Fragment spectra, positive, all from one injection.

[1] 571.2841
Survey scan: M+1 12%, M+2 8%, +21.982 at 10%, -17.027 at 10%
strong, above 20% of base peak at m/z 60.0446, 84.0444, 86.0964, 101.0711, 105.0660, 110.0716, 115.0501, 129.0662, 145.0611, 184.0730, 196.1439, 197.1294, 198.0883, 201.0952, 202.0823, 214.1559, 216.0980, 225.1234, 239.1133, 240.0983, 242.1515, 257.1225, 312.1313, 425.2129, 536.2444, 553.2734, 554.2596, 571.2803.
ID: Mass differences fit H2O to 553.2734. Low-mass fragments fit 145.0611 C5H9N2O3+, 129.0662 C5H9N2O2+, 115.0501 C4H7N2O2+, 110.0716 C5H8N3+, 105.0660 C3H9N2O2+, 101.0711 C4H9N2O+, 86.0964 C5H12N+, 84.0444 C4H6NO+, 60.0446 C2H6NO+. No confident formula. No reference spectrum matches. RT 7.2 min. Collision energy 32.

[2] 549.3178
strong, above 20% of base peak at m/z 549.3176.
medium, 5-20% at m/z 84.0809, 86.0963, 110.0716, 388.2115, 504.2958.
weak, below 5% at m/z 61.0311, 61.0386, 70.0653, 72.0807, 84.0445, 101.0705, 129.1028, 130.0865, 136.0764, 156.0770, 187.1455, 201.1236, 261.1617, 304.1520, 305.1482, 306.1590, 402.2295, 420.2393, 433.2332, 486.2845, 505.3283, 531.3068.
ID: Mass differences fit CH3NO to 504.2958. Low-mass fragments fit 156.0770 C6H10N3O2+, 130.0865 C6H12NO2+, 129.1028 C6H13N2O+, 110.0716 C5H8N3+, 101.0705 C4H9N2O+, 86.0963 C5H12N+, 84.0809 C5H10N+, 84.0445 C4H6NO+, 72.0807 C4H10N+, 70.0653 C4H8N+. No confident formula. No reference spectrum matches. The spectrum may be mixed. RT 6.9 min. Collision energy 32.

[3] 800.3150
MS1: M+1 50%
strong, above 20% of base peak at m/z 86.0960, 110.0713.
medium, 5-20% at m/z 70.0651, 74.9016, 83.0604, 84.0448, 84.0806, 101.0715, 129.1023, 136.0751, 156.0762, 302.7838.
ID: Low-mass fragments fit 129.1023 C6H13N2O+, 110.0713 C5H8N3+, 101.0715 C4H9N2O+, 86.0960 C5H12N+, 84.0806 C5H10N+, 84.0448 C4H6NO+, 83.0604 C4H7N2+, 70.0651 C4H8N+. No confident formula. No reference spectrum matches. RT 6.9 min. Collision energy 32.

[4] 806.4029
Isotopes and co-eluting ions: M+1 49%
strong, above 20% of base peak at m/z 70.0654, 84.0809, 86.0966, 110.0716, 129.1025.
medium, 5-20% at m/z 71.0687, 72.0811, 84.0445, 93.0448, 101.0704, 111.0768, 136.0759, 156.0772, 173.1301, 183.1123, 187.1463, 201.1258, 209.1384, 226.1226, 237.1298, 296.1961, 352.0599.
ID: Low-mass fragments fit 156.0772 C6H10N3O2+, 136.0759 C8H10NO+, 129.1025 C6H13N2O+, 110.0716 C5H8N3+, 93.0448 C5H5N2+, 86.0966 C5H12N+, 84.0809 C5H10N+, 84.0445 C4H6NO+, 72.0811 C4H10N+, 70.0654 C4H8N+. No confident formula. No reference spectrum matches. RT 6.9 min. Collision energy 32.

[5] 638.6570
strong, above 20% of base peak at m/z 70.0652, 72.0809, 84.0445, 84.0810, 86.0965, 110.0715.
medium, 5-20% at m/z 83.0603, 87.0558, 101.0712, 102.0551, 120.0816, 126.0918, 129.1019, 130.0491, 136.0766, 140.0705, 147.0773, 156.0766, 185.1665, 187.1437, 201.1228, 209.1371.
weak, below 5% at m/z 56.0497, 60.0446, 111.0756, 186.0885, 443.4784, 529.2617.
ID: Low-mass fragments fit 156.0766 C6H10N3O2+, 140.0705 C7H10NO2+, 129.1019 C6H13N2O+, 126.0918 C7H12NO+, 110.0715 C5H8N3+, 102.0551 C4H8NO2+, 101.0712 C4H9N2O+, 87.0558 C3H7N2O+, 86.0965 C5H12N+, 84.0810 C5H10N+, 84.0445 C4H6NO+, 83.0603 C4H7N2+, 72.0809 C4H10N+, 70.0652 C4H8N+. Tentative formulas, best first: C40H84N3O2+ (score 0.14, explains 75%). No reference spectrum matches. The spectrum may be mixed. RT 6.9 min. Collision energy 32.

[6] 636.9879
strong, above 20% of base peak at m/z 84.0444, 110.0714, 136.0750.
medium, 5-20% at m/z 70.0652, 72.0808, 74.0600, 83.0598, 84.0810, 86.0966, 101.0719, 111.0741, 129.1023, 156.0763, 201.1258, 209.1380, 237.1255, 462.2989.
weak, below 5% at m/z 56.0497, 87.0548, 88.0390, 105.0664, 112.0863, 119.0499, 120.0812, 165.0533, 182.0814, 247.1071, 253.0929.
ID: Low-mass fragments fit 129.1023 C6H13N2O+, 110.0714 C5H8N3+, 86.0966 C5H12N+, 84.0810 C5H10N+, 84.0444 C4H6NO+, 74.0600 C3H8NO+, 72.0808 C4H10N+, 70.0652 C4H8N+. No confident formula. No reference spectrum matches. The spectrum may be mixed. RT 6.8 min. Collision energy 32.

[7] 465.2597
strong, above 20% of base peak at m/z 72.0809 [C4H10N+], 84.0808 [C5H10N+], 110.0715, 112.1124 [C7H14N+], 303.2318 [C20H31O2+], 465.2605 [C24H37N2O7+ (precursor)].
medium, 5-20% at m/z 71.0857 [C5H11+], 86.0968 [C5H12N+], 98.0963 [C6H12N+], 99.0806 [C6H11O+], 115.1235 [C6H15N2+], 127.1239 [C7H15N2+], 129.1031 [C6H13N2O+], 129.1381 [C7H17N2+], 147.1167 [C11H15+], 161.1333 [C12H17+], 171.1174 [C13H15+], 189.1278 [C13H17O+], 201.1229 [C9H17N2O3+], 207.1382 [C13H19O2+], 285.2223 [C20H29O+], 304.2353, 336.2541 [C20H34NO3+], 337.2573, 376.2822, 393.3146, 421.2706 [C23H37N2O5+ loss of CO2], 447.2549.
ID: The ion is C24H37N2O7+. A better scan would help confirm this. The spectrum may be mixed. RT 7.0 min. Collision energy 32.

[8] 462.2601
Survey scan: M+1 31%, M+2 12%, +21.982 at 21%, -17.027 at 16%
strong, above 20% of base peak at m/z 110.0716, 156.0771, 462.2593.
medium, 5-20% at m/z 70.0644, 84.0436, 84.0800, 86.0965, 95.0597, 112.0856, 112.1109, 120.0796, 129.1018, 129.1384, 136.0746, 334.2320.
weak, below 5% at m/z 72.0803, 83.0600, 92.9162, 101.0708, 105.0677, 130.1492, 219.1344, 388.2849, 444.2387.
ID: Low-mass fragments fit 156.0771 C6H10N3O2+, 129.1384 C7H17N2+, 110.0716 C5H8N3+, 86.0965 C5H12N+, 72.0803 C4H10N+. No confident formula. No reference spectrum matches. RT 7.2 min. Collision energy 32.

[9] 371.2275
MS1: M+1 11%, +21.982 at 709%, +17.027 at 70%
strong, above 20% of base peak at m/z 89.0598 [C4H9O2+], 133.0849, 177.1125 [C8H17O4+].
medium, 5-20% at m/z 110.0708, 185.9757, 302.7986, 348.3917.
ID: Tentatively Octaethylene glycol, OCCOCCOCCOCCOCCOCCOCCOCCO (C16H34O9, [M+H]+). Another ion of the same compound would help confirm this. RT 7.0 min. Collision energy 32.

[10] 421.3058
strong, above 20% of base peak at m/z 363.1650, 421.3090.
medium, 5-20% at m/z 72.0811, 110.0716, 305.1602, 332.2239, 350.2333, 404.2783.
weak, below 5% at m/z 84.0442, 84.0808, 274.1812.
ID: Low-mass fragments fit 110.0716 C5H8N3+, 84.0808 C5H10N+, 84.0442 C4H6NO+, 72.0811 C4H10N+. No confident formula. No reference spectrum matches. The spectrum may be mixed. RT 6.9 min. Collision energy 32.

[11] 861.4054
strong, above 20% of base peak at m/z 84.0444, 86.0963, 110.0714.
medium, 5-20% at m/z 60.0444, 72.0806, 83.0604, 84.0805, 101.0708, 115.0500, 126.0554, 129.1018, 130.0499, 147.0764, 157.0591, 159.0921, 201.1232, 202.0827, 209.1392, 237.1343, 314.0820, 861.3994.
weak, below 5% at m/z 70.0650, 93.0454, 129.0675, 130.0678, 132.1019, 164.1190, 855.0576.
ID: Low-mass fragments fit 159.0921 C10H11N2+, 147.0764 C5H11N2O3+, 130.0499 C5H8NO3+, 126.0554 C6H8NO2+, 115.0500 C4H7N2O2+, 110.0714 C5H8N3+, 101.0708 C4H9N2O+, 86.0963 C5H12N+, 84.0805 C5H10N+, 84.0444 C4H6NO+, 83.0604 C4H7N2+, 72.0806 C4H10N+, 60.0444 C2H6NO+. No confident formula. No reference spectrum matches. The spectrum may be mixed. RT 7.1 min. Collision energy 32.

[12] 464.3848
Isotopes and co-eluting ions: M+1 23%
strong, above 20% of base peak at m/z 112.1122 [C7H14N+], 129.1388 [C7H17N2+], 336.2535 [C20H34NO3+], 390.3004 [C24H40NO3+ loss of C3H10N2], 464.3867 [C27H50N3O3+ (precursor)].
medium, 5-20% at m/z 72.0810 [C4H10N+], 84.0809 [C5H10N+], 110.0718 [C5H8N3+], 129.1057.
weak, below 5% at m/z 58.0653, 74.0597, 84.0442 [C4H6NO+], 86.0967 [C5H12N+], 88.0395, 102.0552, 147.0769, 148.1115, 156.0773, 162.1284 [C11H16N+], 201.1225, 203.1054, 207.1408, 222.1507, 272.1791, 303.2323 [C20H31O2+], 318.2447, 372.2849, 390.4174.
ID: Ion formula probably C27H50N3O3+. RT 7.2 min. Collision energy 32.

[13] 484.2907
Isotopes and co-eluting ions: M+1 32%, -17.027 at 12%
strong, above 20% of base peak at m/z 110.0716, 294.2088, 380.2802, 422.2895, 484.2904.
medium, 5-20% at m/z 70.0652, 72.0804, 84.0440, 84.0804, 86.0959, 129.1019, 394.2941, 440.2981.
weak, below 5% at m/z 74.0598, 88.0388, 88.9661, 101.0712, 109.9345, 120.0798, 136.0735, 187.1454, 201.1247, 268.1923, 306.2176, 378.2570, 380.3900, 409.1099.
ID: Low-mass fragments fit 110.0716 C5H8N3+, 101.0712 C4H9N2O+, 84.0804 C5H10N+, 84.0440 C4H6NO+, 74.0598 C3H8NO+, 72.0804 C4H10N+, 70.0652 C4H8N+. No confident formula. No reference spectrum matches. RT 7.0 min. Collision energy 32.

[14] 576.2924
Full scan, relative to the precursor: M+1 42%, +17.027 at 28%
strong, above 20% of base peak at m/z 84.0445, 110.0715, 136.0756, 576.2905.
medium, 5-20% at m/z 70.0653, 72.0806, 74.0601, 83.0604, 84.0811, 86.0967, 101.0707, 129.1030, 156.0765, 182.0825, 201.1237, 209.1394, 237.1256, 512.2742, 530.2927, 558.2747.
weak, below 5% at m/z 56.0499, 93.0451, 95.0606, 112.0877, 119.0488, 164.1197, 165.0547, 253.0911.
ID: Low-mass fragments fit 156.0765 C6H10N3O2+, 136.0756 C8H10NO+, 129.1030 C6H13N2O+, 110.0715 C5H8N3+, 101.0707 C4H9N2O+, 86.0967 C5H12N+, 84.0811 C5H10N+, 84.0445 C4H6NO+, 83.0604 C4H7N2+, 74.0601 C3H8NO+, 72.0806 C4H10N+, 70.0653 C4H8N+. Tentative formulas, best first: C29H42N3O9+ (score 0.11, explains 84%). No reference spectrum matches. RT 6.9 min. Collision energy 32.

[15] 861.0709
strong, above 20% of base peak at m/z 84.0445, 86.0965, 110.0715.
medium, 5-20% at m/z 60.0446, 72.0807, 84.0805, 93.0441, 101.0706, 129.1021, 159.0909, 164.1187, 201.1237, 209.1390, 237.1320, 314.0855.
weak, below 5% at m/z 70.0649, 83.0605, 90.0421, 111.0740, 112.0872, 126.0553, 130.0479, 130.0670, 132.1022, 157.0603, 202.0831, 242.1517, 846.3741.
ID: Low-mass fragments fit 164.1187 C9H14N3+, 129.1021 C6H13N2O+, 110.0715 C5H8N3+, 101.0706 C4H9N2O+, 86.0965 C5H12N+, 84.0805 C5H10N+, 84.0445 C4H6NO+, 72.0807 C4H10N+, 60.0446 C2H6NO+. No confident formula. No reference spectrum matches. The spectrum may be mixed. RT 7.1 min. Collision energy 32.

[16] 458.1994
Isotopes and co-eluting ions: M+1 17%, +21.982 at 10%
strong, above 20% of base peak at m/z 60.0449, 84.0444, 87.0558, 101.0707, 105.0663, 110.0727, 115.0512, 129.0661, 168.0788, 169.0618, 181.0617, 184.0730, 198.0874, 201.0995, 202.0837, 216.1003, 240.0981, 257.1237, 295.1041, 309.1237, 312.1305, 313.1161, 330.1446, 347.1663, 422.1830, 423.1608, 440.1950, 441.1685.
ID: Low-mass fragments fit 129.0661 C5H9N2O2+, 105.0663 C3H9N2O2+, 101.0707 C4H9N2O+, 87.0558 C3H7N2O+, 84.0444 C4H6NO+, 60.0449 C2H6NO+. No confident formula. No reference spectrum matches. RT 7.2 min. Collision energy 32.

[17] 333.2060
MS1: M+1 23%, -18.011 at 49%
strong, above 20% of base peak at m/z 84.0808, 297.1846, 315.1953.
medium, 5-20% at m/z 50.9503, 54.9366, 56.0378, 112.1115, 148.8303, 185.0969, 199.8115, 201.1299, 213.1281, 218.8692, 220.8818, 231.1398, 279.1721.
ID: Mass differences fit H2O to 315.1953, 2 H2O to 297.1846. Low-mass fragments fit 84.0808 C5H10N+. No confident formula. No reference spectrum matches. RT 6.9 min. Collision energy 32.

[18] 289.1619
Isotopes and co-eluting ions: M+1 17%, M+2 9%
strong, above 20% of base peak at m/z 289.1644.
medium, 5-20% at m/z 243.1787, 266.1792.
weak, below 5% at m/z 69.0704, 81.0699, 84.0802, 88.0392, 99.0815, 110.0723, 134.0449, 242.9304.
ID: Low-mass fragments fit 88.0392 C3H6NO2+, 81.0699 C6H9+, 69.0704 C5H9+. No confident formula. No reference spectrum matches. RT 6.9 min. Collision energy 32.

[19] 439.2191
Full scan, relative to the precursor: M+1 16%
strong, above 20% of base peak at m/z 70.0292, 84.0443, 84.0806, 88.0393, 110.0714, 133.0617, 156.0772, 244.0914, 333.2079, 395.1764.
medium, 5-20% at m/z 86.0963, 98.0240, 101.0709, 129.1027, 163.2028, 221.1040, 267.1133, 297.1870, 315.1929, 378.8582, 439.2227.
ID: Low-mass fragments fit 156.0772 C6H10N3O2+, 129.1027 C6H13N2O+, 110.0714 C5H8N3+, 101.0709 C4H9N2O+, 98.0240 C4H4NO2+, 88.0393 C3H6NO2+, 86.0963 C5H12N+, 84.0806 C5H10N+, 84.0443 C4H6NO+, 70.0292 C3H4NO+. No confident formula. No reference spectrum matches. RT 6.9 min. Collision energy 32.

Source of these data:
Species: Homo sapiens
Acquired on: Thermo Q Exactive HF-X Orbitrap
Clinical group: low semen quality
Birth outcome: Live birth
Material: seminal plasma
This injection: seminal quality: LSQ; chromatography: Reversed phase; Acquity UPLC HSS T3 C18 (100 x 2.1mm, 1.8um)
Dataset: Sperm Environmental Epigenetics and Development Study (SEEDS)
